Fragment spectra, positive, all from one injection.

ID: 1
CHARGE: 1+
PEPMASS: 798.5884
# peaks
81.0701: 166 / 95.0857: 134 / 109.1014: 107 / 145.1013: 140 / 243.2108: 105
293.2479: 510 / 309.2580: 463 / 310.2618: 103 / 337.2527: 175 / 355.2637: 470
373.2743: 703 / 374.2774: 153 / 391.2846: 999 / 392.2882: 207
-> [2M+NH4]+ of C24H38O4; probably 12-Ketolithocholic acid, CC(CCC(=O)O)C1CCC2C3CCC4CC(O)CCC4(C)C3CC(=O)C12C or a near isomer. Likely class: Steroids and steroid derivatives. Another ion of the same compound would help confirm this. It comes off at 273 s.
Peak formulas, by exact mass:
81.0701 = C6H9+
95.0857 = C7H11+
109.1014 = C8H13+
145.1013 = C11H13+
243.2108 = C18H27+
293.2479 = C19H33O2+
309.2580 = C23H33+
337.2527 = C24H33O+
355.2637 = C24H35O2+
373.2743 = C24H37O3+
391.2846 = C24H39O4+

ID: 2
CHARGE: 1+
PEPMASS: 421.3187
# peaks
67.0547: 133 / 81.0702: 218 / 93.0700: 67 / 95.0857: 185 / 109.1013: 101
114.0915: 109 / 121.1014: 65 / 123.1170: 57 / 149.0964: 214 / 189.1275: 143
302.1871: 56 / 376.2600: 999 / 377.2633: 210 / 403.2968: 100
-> Best ion formula, uncertain: C23H41N4O3+. A better scan would help confirm this. It comes off at 273 s.
Peak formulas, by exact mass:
67.0547 = C5H7+
81.0702 = C6H9+
93.0700 = C7H9+
95.0857 = C7H11+
109.1013 = C8H13+
114.0915 = C6H12NO+
123.1170 = C9H15+
149.0964 = C10H13O+
189.1275 = C13H17O+
376.2600 = C21H34N3O3+ (C2H7N lost)

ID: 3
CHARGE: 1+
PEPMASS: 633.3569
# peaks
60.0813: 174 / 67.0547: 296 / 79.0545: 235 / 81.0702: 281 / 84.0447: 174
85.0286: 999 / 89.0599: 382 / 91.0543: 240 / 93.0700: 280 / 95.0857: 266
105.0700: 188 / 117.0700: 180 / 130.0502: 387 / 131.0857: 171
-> Low-mass fragments fit 131.0857 C10H11+, 130.0502 C5H8NO3+, 117.0700 C9H9+, 105.0700 C8H9+, 95.0857 C7H11+, 93.0700 C7H9+, 91.0543 C7H7+, 89.0599 C4H9O2+, 85.0286 C4H5O2+, 84.0447 C4H6NO+, 81.0702 C6H9+, 79.0545 C6H7+, 67.0547 C5H7+, 60.0813 C3H10N+. Formula candidates: C34H53N2O7S+ (100% of fragment height). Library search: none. It comes off at 274 s.

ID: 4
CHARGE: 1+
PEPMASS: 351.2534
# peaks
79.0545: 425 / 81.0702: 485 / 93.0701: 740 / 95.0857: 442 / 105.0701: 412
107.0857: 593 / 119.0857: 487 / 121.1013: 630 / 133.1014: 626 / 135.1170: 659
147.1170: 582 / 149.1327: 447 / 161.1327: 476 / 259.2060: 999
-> Tentatively the lipid MG 18:4 (C21H34O4, [M+H]+). It comes off at 274 s.
Peak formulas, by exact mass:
79.0545 = C6H7+
81.0702 = C6H9+
93.0701 = C7H9+
95.0857 = C7H11+
105.0701 = C8H9+
107.0857 = C8H11+
119.0857 = C9H11+
133.1014 = C10H13+
135.1170 = C10H15+
147.1170 = C11H15+
149.1327 = C11H17+
161.1327 = C12H17+
259.2060 = C18H27O+ (C3H8O3 lost)

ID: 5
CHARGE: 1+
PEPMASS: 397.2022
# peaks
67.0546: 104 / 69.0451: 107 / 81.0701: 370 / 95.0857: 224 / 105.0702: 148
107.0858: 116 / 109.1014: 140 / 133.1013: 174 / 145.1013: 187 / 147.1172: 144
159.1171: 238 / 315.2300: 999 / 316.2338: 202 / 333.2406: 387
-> Low-mass fragments fit 159.1171 C12H15+, 147.1172 C11H15+, 145.1013 C11H13+, 133.1013 C10H13+, 109.1014 C8H13+, 107.0858 C8H11+, 105.0702 C8H9+, 95.0857 C7H11+, 81.0701 C6H9+, 69.0451 C3H5N2+, 67.0546 C5H7+. Formula candidates: C17H29N6O3S+ (91% of fragment height). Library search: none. It comes off at 275 s.

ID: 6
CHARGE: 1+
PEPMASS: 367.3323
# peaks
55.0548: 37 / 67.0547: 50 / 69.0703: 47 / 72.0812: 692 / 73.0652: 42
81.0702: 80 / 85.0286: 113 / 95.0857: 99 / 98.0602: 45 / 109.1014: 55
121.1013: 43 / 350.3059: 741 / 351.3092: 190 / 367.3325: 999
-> Tentatively the lipid FA 18:2;O amide of putrescine (C22H42N2O2, [M+H]+). It comes off at 275 s.
Peak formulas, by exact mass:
55.0548 = C4H7+
67.0547 = C5H7+
69.0703 = C5H9+
72.0812 = C4H10N+
73.0652 = C4H9O+
81.0702 = C6H9+
85.0286 = C4H5O2+
95.0857 = C7H11+
98.0602 = C5H8NO+
109.1014 = C8H13+
350.3059 = C22H40NO2+ (NH3 lost)
367.3325 = precursor

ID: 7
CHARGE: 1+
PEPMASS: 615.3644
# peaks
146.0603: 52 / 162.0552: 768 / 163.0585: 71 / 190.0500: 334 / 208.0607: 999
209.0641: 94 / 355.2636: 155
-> Best ion formula, uncertain: C34H51N2O8+. Likely class: Steroids and steroid derivatives. It comes off at 276 s.
Peak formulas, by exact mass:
146.0603 = C9H8NO+
162.0552 = C9H8NO2+
190.0500 = C10H8NO3+
208.0607 = C10H10NO4+
355.2636 = C24H35O2+

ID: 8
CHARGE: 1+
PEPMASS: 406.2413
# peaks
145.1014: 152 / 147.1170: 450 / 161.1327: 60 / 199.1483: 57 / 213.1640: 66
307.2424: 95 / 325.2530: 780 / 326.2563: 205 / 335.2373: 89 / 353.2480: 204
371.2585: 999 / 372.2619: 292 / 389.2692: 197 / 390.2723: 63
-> Low-mass fragments fit 161.1327 C12H17+, 147.1170 C11H15+, 145.1014 C11H13+. Formula: undetermined. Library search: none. It comes off at 276 s.

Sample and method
Sample origin: Mus musculus
MS platform: Q Exactive
Preparation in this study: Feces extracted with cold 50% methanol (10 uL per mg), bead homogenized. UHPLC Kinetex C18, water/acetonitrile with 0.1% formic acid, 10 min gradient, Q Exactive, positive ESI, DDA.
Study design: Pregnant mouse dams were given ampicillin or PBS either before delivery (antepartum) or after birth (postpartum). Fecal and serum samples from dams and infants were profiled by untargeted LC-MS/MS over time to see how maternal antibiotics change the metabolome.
Sample: method: C18 positive mode DDA Q Exactive; material: feces
Dataset: Maternal Infant Mouse Antibiotics
Keywords: antibiotics, milk
